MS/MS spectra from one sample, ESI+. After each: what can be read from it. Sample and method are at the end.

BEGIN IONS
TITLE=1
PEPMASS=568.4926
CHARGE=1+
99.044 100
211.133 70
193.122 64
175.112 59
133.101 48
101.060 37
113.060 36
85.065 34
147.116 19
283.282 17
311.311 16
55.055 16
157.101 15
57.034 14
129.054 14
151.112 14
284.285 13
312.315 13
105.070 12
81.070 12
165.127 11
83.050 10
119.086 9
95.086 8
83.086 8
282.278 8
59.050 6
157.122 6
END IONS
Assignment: Ion formula C34H66NO5+; adduct and structure open. This scan alone may not settle the call. Confidence 0.91. RT = 428 s.
Assigned peaks: 282.278: C18H36NO+ | 211.133: C12H19O3+ | 193.122: C12H17O2+ | 175.112: C12H15O+ | 165.127: C11H17O+ | 157.122: C9H17O2+ | 157.101: C12H13+ | 151.112: C10H15O+ | 147.116: C11H15+ | 129.054: C6H9O3+ | 119.086: C9H11+ | 113.060: C6H9O2+ | 105.070: C8H9+ | 101.060: C5H9O2+ | 99.044: C5H7O2+ | 95.086: C7H11+ | 85.065: C5H9O+ | 83.086: C6H11+ | 83.050: C5H7O+ | 81.070: C6H9+ | 59.050: C3H7O+ | 57.034: C3H5O+ | 55.055: C4H7+

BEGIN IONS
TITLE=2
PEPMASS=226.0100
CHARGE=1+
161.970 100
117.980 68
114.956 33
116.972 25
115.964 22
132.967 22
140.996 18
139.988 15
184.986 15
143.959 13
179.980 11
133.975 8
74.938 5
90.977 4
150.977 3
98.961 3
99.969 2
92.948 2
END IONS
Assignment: Likely inorganic or metal-containing ion. Confidence 0.80. RT = 442 s

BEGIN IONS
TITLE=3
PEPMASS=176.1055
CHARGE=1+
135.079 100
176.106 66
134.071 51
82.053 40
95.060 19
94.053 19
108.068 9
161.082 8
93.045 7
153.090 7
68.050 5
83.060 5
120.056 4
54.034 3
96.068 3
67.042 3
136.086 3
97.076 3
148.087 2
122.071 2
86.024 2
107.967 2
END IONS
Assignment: Small ions: 68.050 C4H6N+. Formula: undetermined. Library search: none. RT = 441 s

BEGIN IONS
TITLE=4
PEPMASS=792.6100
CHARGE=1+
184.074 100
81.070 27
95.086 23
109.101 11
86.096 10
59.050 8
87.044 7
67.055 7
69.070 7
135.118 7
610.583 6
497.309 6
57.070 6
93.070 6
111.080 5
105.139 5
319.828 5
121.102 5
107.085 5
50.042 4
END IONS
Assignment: Tentative composition C43H87NO9P+. Confidence 0.51. RT = 445 s.
Assigned peaks: 184.074: C5H15NO4P+ | 135.118: C10H15+ | 111.080: C7H11O+ | 109.101: C8H13+ | 107.085: C8H11+ | 95.086: C7H11+ | 93.070: C7H9+ | 87.044: C4H7O2+ | 86.096: C5H12N+ | 81.070: C6H9+ | 69.070: C5H9+ | 67.055: C5H7+ | 59.050: C3H7O+ | 57.070: C4H9+

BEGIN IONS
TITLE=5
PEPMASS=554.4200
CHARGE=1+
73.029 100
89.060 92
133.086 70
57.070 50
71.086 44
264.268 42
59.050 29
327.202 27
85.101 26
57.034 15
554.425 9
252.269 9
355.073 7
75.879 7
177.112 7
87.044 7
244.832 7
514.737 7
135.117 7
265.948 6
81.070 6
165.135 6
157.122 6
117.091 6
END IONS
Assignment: Small ions: 135.117 C10H15+, 89.060 C4H9O2+, 87.044 C4H7O2+, 85.101 C6H13+, 81.070 C6H9+, 73.029 C3H5O2+, 71.086 C5H11+, 59.050 C3H7O+, 57.070 C4H9+, 57.034 C3H5O+. Possible markers: 89.060 (polyethylene glycol unit). Formula: undetermined. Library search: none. RT = 434 s

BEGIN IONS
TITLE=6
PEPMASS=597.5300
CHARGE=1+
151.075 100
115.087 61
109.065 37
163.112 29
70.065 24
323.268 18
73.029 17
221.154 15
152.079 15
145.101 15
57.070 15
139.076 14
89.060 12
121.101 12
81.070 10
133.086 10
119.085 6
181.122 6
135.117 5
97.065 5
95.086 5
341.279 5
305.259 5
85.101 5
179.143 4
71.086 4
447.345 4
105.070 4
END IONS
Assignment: Small ions: 145.101 C11H13+, 135.117 C10H15+, 119.085 C9H11+, 115.087 C5H11N2O+, 97.065 C6H9O+, 95.086 C7H11+, 89.060 C4H9O2+, 85.101 C6H13+, 81.070 C6H9+, 73.029 C3H5O2+, 70.065 C4H8N+, 57.070 C4H9+. Possible markers: 70.065 (proline immonium). Formula candidates: C34H69N4O4+ (100% of fragment height). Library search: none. RT = 447 s

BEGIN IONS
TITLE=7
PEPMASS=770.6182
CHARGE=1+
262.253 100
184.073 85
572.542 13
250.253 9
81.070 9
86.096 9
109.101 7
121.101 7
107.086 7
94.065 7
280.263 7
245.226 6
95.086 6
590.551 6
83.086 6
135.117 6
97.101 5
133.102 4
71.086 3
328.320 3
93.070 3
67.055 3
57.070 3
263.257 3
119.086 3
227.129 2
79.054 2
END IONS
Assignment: Small ions: 135.117 C10H15+, 109.101 C8H13+, 107.086 C8H11+, 97.101 C7H13+, 95.086 C7H11+, 94.065 C6H8N+, 86.096 C5H12N+, 83.086 C6H11+, 81.070 C6H9+. Formula: undetermined. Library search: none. RT = 438 s

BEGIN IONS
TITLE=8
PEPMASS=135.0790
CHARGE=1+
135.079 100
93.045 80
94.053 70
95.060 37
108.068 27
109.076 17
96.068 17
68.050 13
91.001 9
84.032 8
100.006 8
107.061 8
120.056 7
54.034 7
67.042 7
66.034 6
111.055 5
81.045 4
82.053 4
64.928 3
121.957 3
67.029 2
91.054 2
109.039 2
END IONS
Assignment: Losses from the precursor: HCN to 108.068. Small ions: 107.061 C6H7N2+, 95.060 C5H7N2+, 93.045 C5H5N2+, 81.045 C4H5N2+, 68.050 C4H6N+, 66.034 C4H4N+. Formula: undetermined. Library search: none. RT = 435 s

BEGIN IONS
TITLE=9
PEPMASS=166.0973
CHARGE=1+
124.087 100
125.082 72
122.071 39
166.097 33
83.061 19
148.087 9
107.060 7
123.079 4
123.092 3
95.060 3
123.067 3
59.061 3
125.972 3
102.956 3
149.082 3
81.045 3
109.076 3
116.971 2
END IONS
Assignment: C8H12N3O+; most likely C8H11N3O as [M+H]+. No structure assigned. Confidence 0.88. RT = 448 s.
Possible structures for C8H11N3O [M+H]+ (probability): 0.05 N-[(2-methylpyrimidin-4-yl)methyl]acetamide, CC(=O)NCc1ccnc(C)n1 | 0.05 CC(=O)Cc1cnc(C)nc1N (in silico) | 0.03 Cc1ncc(CCC=O)c(N)n1 (in silico) | 0.87 none of these
Assigned peaks: 166.097: precursor | 148.087: C8H10N3+ (H2O lost) | 124.087: C6H10N3+ (C2H2O lost) | 122.071: C6H8N3+ (C2H4O lost) | 107.060: C6H7N2+ (C2H5NO lost) | 83.061: C4H7N2+ (C4H5NO lost)

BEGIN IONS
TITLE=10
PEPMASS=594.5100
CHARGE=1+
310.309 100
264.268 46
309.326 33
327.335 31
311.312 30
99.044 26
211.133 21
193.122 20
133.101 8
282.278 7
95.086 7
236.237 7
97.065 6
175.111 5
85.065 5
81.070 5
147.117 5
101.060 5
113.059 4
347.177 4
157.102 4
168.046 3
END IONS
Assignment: Tentative composition C36H68NO5+. This scan alone may not settle the call. Confidence 0.64. RT = 431 s.
Assigned peaks: 310.309: C20H40NO+ | 282.278: C18H36NO+ | 264.268: C18H34N+ | 236.237: C16H30N+ | 211.133: C12H19O3+ | 193.122: C12H17O2+ | 175.111: C12H15O+ | 147.117: C11H15+ | 113.059: C6H9O2+ | 101.060: C5H9O2+ | 99.044: C5H7O2+ | 97.065: C6H9O+ | 95.086: C7H11+ | 85.065: C5H9O+ | 81.070: C6H9+

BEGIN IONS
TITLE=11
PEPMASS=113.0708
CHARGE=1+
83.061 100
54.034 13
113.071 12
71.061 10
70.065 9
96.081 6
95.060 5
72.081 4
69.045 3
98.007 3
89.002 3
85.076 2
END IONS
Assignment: C5H9N2O+; most likely C5H8N2O as [M+H]+. No structure assigned. Confidence 0.77. RT = 435 s.
Assigned peaks: 113.071: precursor | 95.060: C5H7N2+ (H2O lost) | 83.061: C4H7N2+ (CH2O lost) | 71.061: C3H7N2+ (C2H2O lost) | 70.065: C4H8N+ (HNCO lost) | 54.034: C3H4N+ (C2H5NO lost)

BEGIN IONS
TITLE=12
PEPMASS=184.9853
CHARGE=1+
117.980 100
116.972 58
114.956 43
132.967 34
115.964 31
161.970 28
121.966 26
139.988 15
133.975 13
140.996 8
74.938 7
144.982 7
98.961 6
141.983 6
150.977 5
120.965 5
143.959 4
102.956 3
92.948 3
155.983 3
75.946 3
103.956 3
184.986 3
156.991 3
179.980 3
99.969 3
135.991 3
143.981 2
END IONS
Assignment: Likely inorganic or metal-containing ion. Confidence 0.80. RT = 439 s

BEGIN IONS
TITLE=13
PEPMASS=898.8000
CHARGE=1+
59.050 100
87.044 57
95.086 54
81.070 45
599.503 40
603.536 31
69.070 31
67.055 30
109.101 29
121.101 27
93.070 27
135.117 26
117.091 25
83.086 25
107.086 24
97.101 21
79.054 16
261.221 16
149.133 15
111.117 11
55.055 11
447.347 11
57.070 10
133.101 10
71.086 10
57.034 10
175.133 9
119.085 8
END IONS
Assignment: Small ions: 149.133 C11H17+, 135.117 C10H15+, 119.085 C9H11+, 111.117 C8H15+, 109.101 C8H13+, 107.086 C8H11+, 97.101 C7H13+, 95.086 C7H11+, 93.070 C7H9+, 87.044 C4H7O2+, 83.086 C6H11+, 81.070 C6H9+, 79.054 C6H7+, 71.086 C5H11+, 69.070 C5H9+, 67.055 C5H7+, 59.050 C3H7O+, 57.070 C4H9+, 57.034 C3H5O+, 55.055 C4H7+. Formula: undetermined. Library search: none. RT = 440 s

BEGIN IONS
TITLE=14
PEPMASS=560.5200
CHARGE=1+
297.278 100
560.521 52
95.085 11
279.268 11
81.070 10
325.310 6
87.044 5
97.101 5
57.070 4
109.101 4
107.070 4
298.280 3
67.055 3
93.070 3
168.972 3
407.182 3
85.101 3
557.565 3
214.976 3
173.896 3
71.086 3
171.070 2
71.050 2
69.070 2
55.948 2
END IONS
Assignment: Small ions: 95.085 C7H11+, 87.044 C4H7O2+, 81.070 C6H9+. Formula: undetermined. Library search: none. RT = 441 s

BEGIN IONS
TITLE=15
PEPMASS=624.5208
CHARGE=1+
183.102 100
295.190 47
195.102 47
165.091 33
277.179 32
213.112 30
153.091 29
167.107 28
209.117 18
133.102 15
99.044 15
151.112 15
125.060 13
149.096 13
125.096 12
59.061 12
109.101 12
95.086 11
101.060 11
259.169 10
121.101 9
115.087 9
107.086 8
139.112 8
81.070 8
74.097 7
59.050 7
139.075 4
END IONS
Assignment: Tentative composition C37H70NO6+. Confidence 0.52. RT = 429 s.
Assigned peaks: 295.190: C17H27O4+ | 277.179: C17H25O3+ | 259.169: C17H23O2+ | 213.112: C11H17O4+ | 209.117: C12H17O3+ | 195.102: C11H15O3+ | 183.102: C10H15O3+ | 167.107: C10H15O2+ | 165.091: C10H13O2+ | 153.091: C9H13O2+ | 151.112: C10H15O+ | 149.096: C10H13O+ | 139.112: C9H15O+ | 125.060: C7H9O2+ | 109.101: C8H13+ | 107.086: C8H11+ | 101.060: C5H9O2+ | 99.044: C5H7O2+ | 95.086: C7H11+ | 81.070: C6H9+ | 59.050: C3H7O+

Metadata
Species: Homo sapiens
Mass spectrometer: Q Exactive
Material: arm skin
Method: C18 positive ESI, Q Exactive
Clinical group: healthy
Extract: ethanol-water (9:1)
Data set: Amerindians UrbanizationGradient
Keywords: feces, urine, skin, urban
